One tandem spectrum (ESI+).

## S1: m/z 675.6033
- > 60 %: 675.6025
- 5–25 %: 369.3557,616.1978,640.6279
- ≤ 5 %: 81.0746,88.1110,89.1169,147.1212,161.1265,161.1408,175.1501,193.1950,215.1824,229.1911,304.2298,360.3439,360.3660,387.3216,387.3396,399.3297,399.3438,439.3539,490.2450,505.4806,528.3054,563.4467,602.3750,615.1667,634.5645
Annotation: Tentative composition C47H79O2+. A better scan would help confirm this. RT = 10.8 min

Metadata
Organism: Homo sapiens
Material: plasma
Treatment: peak exercise
Clinical group: healthy control
Method: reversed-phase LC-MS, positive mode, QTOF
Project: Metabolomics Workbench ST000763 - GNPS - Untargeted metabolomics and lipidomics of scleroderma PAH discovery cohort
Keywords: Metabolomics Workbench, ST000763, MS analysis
